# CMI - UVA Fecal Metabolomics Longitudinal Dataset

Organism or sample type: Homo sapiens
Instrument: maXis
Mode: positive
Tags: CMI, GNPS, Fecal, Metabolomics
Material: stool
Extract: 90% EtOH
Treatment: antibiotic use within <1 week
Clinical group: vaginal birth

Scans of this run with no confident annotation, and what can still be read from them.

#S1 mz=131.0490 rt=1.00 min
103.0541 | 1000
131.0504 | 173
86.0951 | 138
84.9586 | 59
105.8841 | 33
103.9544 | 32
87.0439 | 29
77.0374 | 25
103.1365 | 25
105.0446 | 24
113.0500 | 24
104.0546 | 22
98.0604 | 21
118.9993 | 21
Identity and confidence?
Mass differences fit CO to 103.0541. Low-mass fragments fit 103.0541 C8H7+. Formula: undetermined. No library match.

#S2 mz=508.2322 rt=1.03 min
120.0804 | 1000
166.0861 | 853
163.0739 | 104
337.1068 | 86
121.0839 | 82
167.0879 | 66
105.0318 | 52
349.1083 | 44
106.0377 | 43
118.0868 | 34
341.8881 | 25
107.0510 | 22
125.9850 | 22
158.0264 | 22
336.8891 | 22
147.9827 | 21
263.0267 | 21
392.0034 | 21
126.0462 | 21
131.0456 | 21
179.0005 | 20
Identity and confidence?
Low-mass fragments fit 166.0861 C9H12NO2+, 120.0804 C8H10N+. Possible markers: 120.0804 (phenylalanine immonium). Formula: undetermined. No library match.

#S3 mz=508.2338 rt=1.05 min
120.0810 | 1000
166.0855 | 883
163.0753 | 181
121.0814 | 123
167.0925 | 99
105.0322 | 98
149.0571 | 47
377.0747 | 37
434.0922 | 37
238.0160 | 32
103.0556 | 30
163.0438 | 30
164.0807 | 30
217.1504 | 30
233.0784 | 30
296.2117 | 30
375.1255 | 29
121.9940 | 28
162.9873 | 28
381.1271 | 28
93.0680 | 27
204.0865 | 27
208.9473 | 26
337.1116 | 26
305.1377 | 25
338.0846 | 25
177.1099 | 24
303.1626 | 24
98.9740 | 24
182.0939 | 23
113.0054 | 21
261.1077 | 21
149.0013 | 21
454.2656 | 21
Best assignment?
Low-mass fragments fit 167.0925 C7H11N4O+, 120.0810 C8H10N+. Possible markers: 120.0810 (phenylalanine immonium). Formula: undetermined. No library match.

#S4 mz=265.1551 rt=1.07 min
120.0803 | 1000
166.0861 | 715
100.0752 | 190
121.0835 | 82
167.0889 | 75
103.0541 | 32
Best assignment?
Tentatively 2-(5-aminopentanoylamino)-3-phenylpropanoic acid, NCCCCC(=O)NC(Cc1ccccc1)C(=O)O or a related isomer (C14H20N2O3, [M+H]+). Class: Carboxylic acids and derivatives. Confidence 0.52.
Chance of each structure for C14H20N2O3 [M+H]+: 2-(5-aminopentanoylamino)-3-phenylpropanoic acid, NCCCCC(=O)NC(Cc1ccccc1)C(=O)O 0.24; 2-(4-aminopentanoylamino)-3-phenylpropanoic acid, CC(N)CCC(=O)NC(Cc1ccccc1)C(=O)O 0.11; 2-[(4-amino-2-methylbutanoyl)amino]-3-phenylpropanoic acid, CC(CCN)C(=O)NC(Cc1ccccc1)C(=O)O 0.04; something else 0.61

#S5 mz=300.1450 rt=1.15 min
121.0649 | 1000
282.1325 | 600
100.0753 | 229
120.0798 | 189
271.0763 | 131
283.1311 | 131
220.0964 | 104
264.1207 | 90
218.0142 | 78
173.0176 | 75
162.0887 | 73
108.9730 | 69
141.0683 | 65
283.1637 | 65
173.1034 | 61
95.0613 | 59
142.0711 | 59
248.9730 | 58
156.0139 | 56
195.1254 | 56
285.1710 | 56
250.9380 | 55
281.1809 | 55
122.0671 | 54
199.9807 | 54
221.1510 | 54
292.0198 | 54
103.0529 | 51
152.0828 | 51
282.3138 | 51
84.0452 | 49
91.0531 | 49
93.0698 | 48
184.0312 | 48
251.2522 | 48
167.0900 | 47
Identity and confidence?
Likely formula C14H21NO6 ([M+H]+, ion C14H22NO6+). This scan alone may not settle the call. Confidence 0.78.
Chance of each structure for C14H21NO6 [M+H]+: O=CC(NCCc1ccccc1O)C(O)C(O)C(O)CO 0.13; something else 0.87

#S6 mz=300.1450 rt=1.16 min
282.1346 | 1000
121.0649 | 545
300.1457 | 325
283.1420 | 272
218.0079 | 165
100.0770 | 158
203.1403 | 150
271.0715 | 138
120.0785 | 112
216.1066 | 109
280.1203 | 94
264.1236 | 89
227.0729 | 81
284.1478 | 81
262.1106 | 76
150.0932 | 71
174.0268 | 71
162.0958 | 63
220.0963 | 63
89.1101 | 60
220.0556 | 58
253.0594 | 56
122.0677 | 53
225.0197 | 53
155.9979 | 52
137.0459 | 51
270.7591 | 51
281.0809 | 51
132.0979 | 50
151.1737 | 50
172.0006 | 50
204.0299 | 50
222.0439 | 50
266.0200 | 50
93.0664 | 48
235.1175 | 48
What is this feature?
Mass differences fit H2O to 282.1346. The ion is C14H22NO6+. This scan alone may not settle the call.

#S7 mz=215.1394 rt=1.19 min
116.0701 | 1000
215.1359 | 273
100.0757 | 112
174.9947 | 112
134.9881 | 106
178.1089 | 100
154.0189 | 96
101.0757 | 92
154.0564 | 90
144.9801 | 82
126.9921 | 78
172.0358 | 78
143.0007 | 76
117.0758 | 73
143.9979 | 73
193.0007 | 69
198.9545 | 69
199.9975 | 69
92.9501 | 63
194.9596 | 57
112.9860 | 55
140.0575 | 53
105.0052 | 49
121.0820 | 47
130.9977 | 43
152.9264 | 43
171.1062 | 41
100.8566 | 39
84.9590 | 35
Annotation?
Likely formula C10H18N2O3 ([M+H]+, ion C10H19N2O3+). This scan alone may not settle the call. Confidence 0.75.

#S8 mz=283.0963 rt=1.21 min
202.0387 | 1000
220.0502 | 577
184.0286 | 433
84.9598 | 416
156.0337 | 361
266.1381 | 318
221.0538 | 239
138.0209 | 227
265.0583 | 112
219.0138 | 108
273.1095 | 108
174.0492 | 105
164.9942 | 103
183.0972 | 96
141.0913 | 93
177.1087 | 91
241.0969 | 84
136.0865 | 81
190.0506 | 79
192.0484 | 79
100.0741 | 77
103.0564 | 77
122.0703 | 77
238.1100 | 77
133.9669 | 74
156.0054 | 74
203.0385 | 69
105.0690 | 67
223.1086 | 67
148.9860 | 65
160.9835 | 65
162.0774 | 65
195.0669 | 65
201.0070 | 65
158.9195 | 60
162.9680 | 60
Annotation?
Reads as calcium adduct ion (CaC11H19N2O4+). This scan alone may not settle the call. Confidence 0.77.

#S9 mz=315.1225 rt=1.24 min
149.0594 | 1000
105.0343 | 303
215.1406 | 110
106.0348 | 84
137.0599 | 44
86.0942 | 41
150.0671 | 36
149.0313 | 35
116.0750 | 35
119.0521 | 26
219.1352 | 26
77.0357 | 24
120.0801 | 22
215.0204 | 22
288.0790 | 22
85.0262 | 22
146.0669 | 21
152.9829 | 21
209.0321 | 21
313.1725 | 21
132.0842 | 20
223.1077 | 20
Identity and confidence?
Tentatively Diethylene glycol dibenzoate, O=C(OCCOCCOC(=O)c1ccccc1)c1ccccc1 (C18H18O5, [M+H]+). This ion alone may not settle the call. Confidence 0.55.

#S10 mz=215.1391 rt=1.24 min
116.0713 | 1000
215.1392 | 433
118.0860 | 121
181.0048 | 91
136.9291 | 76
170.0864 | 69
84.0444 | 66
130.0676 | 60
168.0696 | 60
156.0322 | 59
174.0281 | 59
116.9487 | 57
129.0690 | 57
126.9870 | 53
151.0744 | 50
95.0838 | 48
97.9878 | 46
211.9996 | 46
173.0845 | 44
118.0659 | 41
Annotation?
Likely formula C10H18N2O3 ([M+H]+, ion C10H19N2O3+). This scan alone may not settle the call. Confidence 0.75.

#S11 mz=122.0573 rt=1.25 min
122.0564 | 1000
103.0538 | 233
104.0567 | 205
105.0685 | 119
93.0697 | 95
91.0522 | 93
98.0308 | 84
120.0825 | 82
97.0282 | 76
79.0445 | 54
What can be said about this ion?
Formula: undetermined. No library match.

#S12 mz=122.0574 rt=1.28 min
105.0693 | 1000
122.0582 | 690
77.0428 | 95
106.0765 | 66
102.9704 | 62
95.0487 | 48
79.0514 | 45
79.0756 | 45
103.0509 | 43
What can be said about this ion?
Ion formula probably C5H9NNaO+. This ion alone may not settle the call. Some main peaks are unassigned, so the spectrum may be mixed.

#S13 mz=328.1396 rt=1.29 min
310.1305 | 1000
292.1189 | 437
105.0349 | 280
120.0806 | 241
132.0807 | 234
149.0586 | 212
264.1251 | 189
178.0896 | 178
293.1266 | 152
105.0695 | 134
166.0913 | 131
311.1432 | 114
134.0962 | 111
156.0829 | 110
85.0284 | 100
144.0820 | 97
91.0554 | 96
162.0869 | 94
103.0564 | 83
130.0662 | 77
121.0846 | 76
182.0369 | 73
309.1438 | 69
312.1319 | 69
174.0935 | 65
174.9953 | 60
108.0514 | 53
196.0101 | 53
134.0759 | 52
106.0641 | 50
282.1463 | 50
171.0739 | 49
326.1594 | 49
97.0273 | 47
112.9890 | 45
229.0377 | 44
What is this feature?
Mass differences fit 2 H2O to 292.1189. Ion formula probably C15H22NO7+.

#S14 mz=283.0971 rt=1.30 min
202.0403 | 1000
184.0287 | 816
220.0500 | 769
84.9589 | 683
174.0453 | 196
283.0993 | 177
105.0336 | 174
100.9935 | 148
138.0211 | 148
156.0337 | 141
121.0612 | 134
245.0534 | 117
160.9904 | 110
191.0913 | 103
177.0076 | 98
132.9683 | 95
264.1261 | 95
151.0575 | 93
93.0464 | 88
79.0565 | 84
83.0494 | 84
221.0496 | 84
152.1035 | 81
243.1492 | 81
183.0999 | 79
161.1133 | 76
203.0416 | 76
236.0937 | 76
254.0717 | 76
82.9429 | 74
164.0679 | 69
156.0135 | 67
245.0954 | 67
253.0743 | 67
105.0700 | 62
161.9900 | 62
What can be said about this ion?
Reads as calcium adduct ion (CaC11H19N2O4+). This scan alone may not settle the call. Confidence 0.77.

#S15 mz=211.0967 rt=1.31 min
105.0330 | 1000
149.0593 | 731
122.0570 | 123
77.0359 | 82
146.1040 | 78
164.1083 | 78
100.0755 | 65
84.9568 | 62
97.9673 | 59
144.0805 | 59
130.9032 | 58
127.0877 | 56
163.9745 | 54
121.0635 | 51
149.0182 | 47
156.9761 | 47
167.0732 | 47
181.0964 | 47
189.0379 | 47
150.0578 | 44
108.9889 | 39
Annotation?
Likely 2-(2-Hydroxyethoxy)ethyl benzoate, O=C(OCCOCCO)c1ccccc1 (C11H14O4, [M+H]+). Class: Benzene and substituted derivatives. This scan alone may not settle the call. Confidence 0.77.
Chance of each structure for C11H14O4 [M+H]+: 2-(2-Hydroxyethoxy)ethyl benzoate, O=C(OCCOCCO)c1ccccc1 0.77; something else 0.23

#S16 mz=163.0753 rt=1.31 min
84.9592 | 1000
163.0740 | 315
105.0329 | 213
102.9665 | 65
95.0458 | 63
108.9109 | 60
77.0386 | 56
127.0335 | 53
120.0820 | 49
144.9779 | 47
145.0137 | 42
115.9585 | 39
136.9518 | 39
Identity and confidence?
The ion is C10H11O2+. Some main peaks are unassigned, so the spectrum may be mixed.
